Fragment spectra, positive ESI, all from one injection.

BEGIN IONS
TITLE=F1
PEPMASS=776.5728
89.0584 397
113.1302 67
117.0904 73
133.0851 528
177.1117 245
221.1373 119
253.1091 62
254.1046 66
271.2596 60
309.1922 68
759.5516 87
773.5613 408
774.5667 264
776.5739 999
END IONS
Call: Small ions: 89.0584 C4H9O2+. Often a marker: 89.0584 (polyethylene glycol unit); isomers are possible. Elutes at 6.6 min.

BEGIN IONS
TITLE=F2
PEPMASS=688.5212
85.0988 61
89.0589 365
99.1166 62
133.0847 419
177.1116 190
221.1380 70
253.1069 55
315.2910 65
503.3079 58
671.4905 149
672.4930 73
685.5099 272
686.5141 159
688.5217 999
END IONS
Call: Neutral losses: NH3 to 671.4905. Small ions: 99.1166 C7H15+, 89.0589 C4H9O2+. Often a marker: 89.0589 (polyethylene glycol unit); isomers are possible. Elutes at 6.6 min.

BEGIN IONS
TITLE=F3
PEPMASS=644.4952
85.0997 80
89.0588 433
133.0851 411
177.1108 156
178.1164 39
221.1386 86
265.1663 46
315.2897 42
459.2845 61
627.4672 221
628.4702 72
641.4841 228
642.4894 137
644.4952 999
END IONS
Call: Neutral losses: NH3 to 627.4672. Small ions: 89.0588 C4H9O2+. Often a marker: 89.0588 (polyethylene glycol unit); isomers are possible. Elutes at 6.6 min.

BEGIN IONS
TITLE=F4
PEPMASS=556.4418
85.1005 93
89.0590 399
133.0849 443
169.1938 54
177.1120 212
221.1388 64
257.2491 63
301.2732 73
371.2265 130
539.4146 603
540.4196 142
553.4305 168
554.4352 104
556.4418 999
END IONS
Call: Tentatively Octaethylene glycol monododecyl ether, CCCCCCCCCCCCOCCOCCOCCOCCOCCOCCOCCOCCO or a related isomer (C28H58O9, [M+NH4]+). Elutes at 6.7 min.
Possible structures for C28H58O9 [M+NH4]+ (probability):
Octaethylene glycol monododecyl ether, CCCCCCCCCCCCOCCOCCOCCOCCOCCOCCOCCOCCO: 62%
other: 38%
Assigned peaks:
85.1005 = C6H13+
89.0590 = C4H9O2+
133.0849 = C6H13O3+
169.1938 = C12H25+
177.1120 = C8H17O4+
221.1388 = C13H19NO2+•
301.2732 = C18H37O3+
371.2265 = C16H35O9+ (loss of C12H27N)
539.4146 = C28H59O9+ (loss of NH3)

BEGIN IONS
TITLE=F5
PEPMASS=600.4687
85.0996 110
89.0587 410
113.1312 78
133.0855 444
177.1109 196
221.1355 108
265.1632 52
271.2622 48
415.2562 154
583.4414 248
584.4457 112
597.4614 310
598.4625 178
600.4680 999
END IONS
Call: [M+NH4]+ of C30H62O10; probably Polidocanol, CCCCCCCCCCCCOCCOCCOCCOCCOCCOCCOCCOCCOCCO or a near isomer. Elutes at 6.7 min.
Possible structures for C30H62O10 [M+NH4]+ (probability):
Polidocanol, CCCCCCCCCCCCOCCOCCOCCOCCOCCOCCOCCOCCOCCO: 37%
other: 63%
Assigned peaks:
89.0587 = C4H9O2+
113.1312 = C8H17+
133.0855 = C6H13O3+
177.1109 = C8H17O4+
265.1632 = C12H25O6+
271.2622 = C17H35O2+
583.4414 = C30H63O10+ (loss of NH3)

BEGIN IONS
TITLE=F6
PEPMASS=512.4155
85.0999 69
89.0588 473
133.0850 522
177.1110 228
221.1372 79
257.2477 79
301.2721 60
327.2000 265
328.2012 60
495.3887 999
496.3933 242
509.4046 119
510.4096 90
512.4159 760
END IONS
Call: Tentatively Dodecylheptaglycol, CCCCCCCCCCCCOCCOCCOCCOCCOCCOCCOCCO or a related isomer (C26H54O8, [M+NH4]+). Likely class: Organooxygen compounds. Elutes at 6.7 min.
Possible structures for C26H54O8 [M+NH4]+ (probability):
Dodecylheptaglycol, CCCCCCCCCCCCOCCOCCOCCOCCOCCOCCOCCO: 68%
other: 32%
Assigned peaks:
85.0999 = C6H13+
89.0588 = C4H9O2+
133.0850 = C6H13O3+
177.1110 = C8H17O4+
221.1372 = C10H21O5+
327.2000 = C14H31O8+ (loss of C12H27N)
495.3887 = C26H55O8+ (loss of NH3)

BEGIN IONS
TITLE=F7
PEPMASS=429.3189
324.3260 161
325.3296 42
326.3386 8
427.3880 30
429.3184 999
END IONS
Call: Best ion formula, uncertain: C24H45O6+. This scan alone may not settle the call. Elutes at 6.7 min.

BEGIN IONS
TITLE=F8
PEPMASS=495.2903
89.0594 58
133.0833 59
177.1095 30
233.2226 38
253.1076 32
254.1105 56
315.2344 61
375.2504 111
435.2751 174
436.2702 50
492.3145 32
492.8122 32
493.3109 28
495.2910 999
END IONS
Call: Best ion formula, uncertain: C25H44NaO8+. This scan alone may not settle the call. Elutes at 6.7 min.

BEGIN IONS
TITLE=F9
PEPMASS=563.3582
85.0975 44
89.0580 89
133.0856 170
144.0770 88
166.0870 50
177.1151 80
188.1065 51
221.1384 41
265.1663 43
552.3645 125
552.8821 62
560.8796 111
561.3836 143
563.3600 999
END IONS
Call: Small ions: 133.0856 C6H13O3+. Often a marker: 133.0856 (polyethylene glycol unit); isomers are possible. Elutes at 6.8 min.

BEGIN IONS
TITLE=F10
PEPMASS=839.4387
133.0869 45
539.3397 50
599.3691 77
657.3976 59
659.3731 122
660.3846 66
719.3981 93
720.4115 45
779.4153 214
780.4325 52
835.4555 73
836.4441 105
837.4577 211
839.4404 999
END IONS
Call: Best ion formula, uncertain: C41H68NaO16+. This scan alone may not settle the call. Elutes at 6.8 min.

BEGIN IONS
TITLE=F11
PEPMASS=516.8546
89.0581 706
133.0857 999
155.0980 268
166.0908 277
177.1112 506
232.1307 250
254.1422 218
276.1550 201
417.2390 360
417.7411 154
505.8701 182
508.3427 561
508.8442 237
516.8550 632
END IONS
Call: Small ions: 133.0857 C6H13O3+. Often a marker: 133.0857 (polyethylene glycol unit); isomers are possible. Elutes at 6.8 min.

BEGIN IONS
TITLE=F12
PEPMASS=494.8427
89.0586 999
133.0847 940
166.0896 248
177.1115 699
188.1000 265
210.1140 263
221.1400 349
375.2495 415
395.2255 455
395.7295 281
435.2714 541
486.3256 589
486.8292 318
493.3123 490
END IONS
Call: Small ions: 89.0586 C4H9O2+. Often a marker: 89.0586 (polyethylene glycol unit); isomers are possible. Elutes at 6.8 min.

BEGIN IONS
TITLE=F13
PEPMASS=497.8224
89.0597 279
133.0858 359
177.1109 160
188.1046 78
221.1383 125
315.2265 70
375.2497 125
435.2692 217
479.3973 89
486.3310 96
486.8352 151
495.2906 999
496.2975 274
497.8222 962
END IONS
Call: Small ions: 133.0858 C6H13O3+, 89.0597 C4H9O2+. Often a marker: 133.0858 (polyethylene glycol unit), 89.0597 (polyethylene glycol unit); isomers are possible. Elutes at 6.8 min.

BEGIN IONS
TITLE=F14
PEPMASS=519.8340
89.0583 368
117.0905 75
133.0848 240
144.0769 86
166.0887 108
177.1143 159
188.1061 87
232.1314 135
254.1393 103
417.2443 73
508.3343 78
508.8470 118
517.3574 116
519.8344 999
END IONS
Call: Small ions: 117.0905 C6H13O2+, 89.0583 C4H9O2+. Often a marker: 89.0583 (polyethylene glycol unit); isomers are possible. Elutes at 6.8 min.

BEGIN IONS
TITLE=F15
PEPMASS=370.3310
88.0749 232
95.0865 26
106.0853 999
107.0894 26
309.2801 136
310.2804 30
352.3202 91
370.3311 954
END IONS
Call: Best ion formula, uncertain: C22H44NO3+. This spectrum alone may not be enough to confirm it. Elutes at 6.8 min.
Assigned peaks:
88.0749 = C4H10NO+
106.0853 = C4H12NO2+
352.3202 = C22H42NO2+ (loss of H2O)
370.3311 = C22H44NO3+ (precursor)

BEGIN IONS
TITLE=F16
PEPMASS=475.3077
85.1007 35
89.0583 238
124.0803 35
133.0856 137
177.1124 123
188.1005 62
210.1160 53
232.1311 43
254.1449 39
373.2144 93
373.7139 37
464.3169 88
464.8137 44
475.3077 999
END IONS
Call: Small ions: 133.0856 C6H13O3+, 89.0583 C4H9O2+, 85.1007 C6H13+. Often a marker: 133.0856 (polyethylene glycol unit), 89.0583 (polyethylene glycol unit); isomers are possible. Elutes at 6.8 min.

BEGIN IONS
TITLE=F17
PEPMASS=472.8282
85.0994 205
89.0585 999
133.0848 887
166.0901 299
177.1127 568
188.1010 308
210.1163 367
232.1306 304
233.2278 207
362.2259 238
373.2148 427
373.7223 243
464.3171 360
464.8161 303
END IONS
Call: Small ions: 89.0585 C4H9O2+. Often a marker: 89.0585 (polyethylene glycol unit); isomers are possible. Elutes at 6.8 min.

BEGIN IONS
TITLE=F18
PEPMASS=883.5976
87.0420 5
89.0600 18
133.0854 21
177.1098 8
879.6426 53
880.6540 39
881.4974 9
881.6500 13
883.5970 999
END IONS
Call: Best ion formula, uncertain: C43H88NaO16+. This ion alone may not settle the call. Elutes at 6.8 min.

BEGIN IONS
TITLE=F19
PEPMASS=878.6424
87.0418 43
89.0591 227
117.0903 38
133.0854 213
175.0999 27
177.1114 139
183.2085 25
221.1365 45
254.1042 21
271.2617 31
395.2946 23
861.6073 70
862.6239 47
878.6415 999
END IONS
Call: Best ion formula, uncertain: C43H92NO16+. Elutes at 6.8 min.
Possible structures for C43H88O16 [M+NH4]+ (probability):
CCCCCCCCCCCCCOCCOCCOCCOCCOCCOCCOCCOCCOCCOCCOCCOCCOCCOCCOCCO: 36%
CC(C)CCCCCCCCCCOCCOCCOCCOCCOCCOCCOCCOCCOCCOCCOCCOCCOCCOCCOCCO: 7%
other: 57%
Assigned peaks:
89.0591 = C4H9O2+
117.0903 = C6H13O2+
133.0854 = C6H13O3+
177.1114 = C8H17O4+
183.2085 = C13H27+
221.1365 = C10H21O5+
271.2617 = C17H35O2+
861.6073 = C43H89O16+ (loss of NH3)
878.6415 = C43H92NO16+ (precursor)

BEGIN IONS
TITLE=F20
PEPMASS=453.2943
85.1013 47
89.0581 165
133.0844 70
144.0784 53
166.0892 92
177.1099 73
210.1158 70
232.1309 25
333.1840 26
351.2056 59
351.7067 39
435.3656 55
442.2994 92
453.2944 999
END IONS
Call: Small ions: 85.1013 C6H13+. Elutes at 6.9 min.

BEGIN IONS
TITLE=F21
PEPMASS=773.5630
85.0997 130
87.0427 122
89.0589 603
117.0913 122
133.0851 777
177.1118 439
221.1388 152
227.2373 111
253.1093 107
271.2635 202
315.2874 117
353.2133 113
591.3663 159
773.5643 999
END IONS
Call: Small ions: 117.0913 C6H13O2+, 89.0589 C4H9O2+, 87.0427 C4H7O2+. Often a marker: 89.0589 (polyethylene glycol unit); isomers are possible. Elutes at 6.9 min.

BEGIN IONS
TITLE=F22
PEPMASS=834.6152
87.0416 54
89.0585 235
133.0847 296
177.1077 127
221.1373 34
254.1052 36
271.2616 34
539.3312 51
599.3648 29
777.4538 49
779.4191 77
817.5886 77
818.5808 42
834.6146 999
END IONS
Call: Likely formula C41H84O15 ([M+NH4]+, ion C41H88NO15+). This scan alone may not settle the call. Elutes at 6.9 min.
Possible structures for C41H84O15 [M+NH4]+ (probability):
CCCCCCCCCCCCCOCCOCCOCCOCCOCCOCCOCCOCCOCCOCCOCCOCCOCCOCCO: 30%
other: 70%
Assigned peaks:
89.0585 = C4H9O2+
133.0847 = C6H13O3+
221.1373 = C10H21O5+
271.2616 = C17H35O2+
818.5808 = C40H84NO15+ (loss of CH4)
834.6146 = C41H88NO15+ (precursor)

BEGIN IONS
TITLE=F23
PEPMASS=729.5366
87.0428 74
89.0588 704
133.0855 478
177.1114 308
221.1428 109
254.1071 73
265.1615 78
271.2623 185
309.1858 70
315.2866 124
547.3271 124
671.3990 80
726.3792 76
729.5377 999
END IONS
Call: Small ions: 133.0855 C6H13O3+, 89.0588 C4H9O2+, 87.0428 C4H7O2+. Often a marker: 133.0855 (polyethylene glycol unit), 89.0588 (polyethylene glycol unit); isomers are possible. Elutes at 6.9 min.

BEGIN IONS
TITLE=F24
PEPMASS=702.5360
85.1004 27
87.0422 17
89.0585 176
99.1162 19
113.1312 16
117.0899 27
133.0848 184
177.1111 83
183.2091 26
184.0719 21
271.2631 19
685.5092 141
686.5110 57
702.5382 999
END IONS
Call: Neutral losses: NH3 to 685.5092. Small ions: 113.1312 C8H17+, 99.1162 C7H15+, 89.0585 C4H9O2+, 85.1004 C6H13+. Often a marker: 89.0585 (polyethylene glycol unit); isomers are possible. Elutes at 6.9 min.

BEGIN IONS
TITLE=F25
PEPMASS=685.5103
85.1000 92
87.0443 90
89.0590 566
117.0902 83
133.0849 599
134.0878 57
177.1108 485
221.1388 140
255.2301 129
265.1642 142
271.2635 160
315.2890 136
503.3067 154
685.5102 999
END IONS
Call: Tentatively CCCCCCCCCCCCCOCCOCCOCCOCCOCCOCCOCCOCCOCCOCCOCCO or a related isomer (C35H72O12, [M+H]+). Likely class: Organooxygen compounds. Elutes at 6.9 min.
Possible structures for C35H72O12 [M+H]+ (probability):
CCCCCCCCCCCCCOCCOCCOCCOCCOCCOCCOCCOCCOCCOCCOCCO: 37%
CC(C)CCCCCCCCCCOCCOCCOCCOCCOCCOCCOCCOCCOCCOCCOCCO: 4%
other: 59%
Assigned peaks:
85.1000 = C6H13+
87.0443 = C4H7O2+
89.0590 = C4H9O2+
117.0902 = C6H13O2+
133.0849 = C6H13O3+
177.1108 = C8H17O4+
255.2301 = C16H31O2+
265.1642 = C12H25O6+
315.2890 = C19H39O3+
685.5102 = C35H73O12+ (precursor)

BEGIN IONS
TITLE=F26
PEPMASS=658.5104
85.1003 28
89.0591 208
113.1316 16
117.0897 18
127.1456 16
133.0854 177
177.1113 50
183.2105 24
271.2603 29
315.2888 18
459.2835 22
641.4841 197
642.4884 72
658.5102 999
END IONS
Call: Tentatively C13-Alcohol-10-ethoxylate, CCCCCCCCCCCCCOCCOCCOCCOCCOCCOCCOCCOCCOCCOCCO or a related isomer (C33H68O11, [M+NH4]+). Elutes at 6.9 min.
Possible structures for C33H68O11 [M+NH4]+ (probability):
C13-Alcohol-10-ethoxylate, CCCCCCCCCCCCCOCCOCCOCCOCCOCCOCCOCCOCCOCCOCCO: 40%
CC(C)CCCCCCCCCCOCCOCCOCCOCCOCCOCCOCCOCCOCCOCCO: 7%
other: 53%
Assigned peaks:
85.1003 = C6H13+
89.0591 = C4H9O2+
113.1316 = C8H17+
117.0897 = C6H13O2+
133.0854 = C6H13O3+
177.1113 = C8H17O4+
183.2105 = C13H27+
271.2603 = C17H35O2+
315.2888 = C19H39O3+

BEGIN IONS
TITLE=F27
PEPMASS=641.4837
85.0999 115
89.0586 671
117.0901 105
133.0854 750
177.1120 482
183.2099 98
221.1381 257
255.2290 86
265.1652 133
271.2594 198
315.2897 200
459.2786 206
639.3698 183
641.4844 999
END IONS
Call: Small ions: 133.0854 C6H13O3+, 89.0586 C4H9O2+, 85.0999 C6H13+. Often a marker: 133.0854 (polyethylene glycol unit), 89.0586 (polyethylene glycol unit); isomers are possible. Elutes at 6.9 min.

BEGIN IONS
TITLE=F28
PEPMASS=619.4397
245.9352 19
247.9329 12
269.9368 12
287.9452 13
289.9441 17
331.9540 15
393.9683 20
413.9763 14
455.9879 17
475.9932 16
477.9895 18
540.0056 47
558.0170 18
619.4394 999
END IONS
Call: Best ion formula, uncertain: C31H64NaO10+. This ion alone may not settle the call. Elutes at 6.9 min.

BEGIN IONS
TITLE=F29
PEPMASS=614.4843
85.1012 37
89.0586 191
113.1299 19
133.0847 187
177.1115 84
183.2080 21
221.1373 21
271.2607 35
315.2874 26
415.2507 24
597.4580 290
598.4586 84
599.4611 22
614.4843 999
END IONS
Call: Ion formula C31H68NO10+; adduct and structure open. Elutes at 7.0 min.
Assigned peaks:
85.1012 = C6H13+
89.0586 = C4H9O2+
133.0847 = C6H13O3+
177.1115 = C8H17O4+
221.1373 = C10H21O5+
271.2607 = C17H35O2+
315.2874 = C19H39O3+
415.2507 = C18H39O10+ (loss of C13H29N)
614.4843 = C31H68NO10+ (precursor)

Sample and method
Source: Homo sapiens
Instrument: maXis impact HD
Extract: 90% ethanol-water
Material: stool (fecal swab)
Method: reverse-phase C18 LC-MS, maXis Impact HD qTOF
Title: American Gut Phase 1 - Metabolomics
Accession: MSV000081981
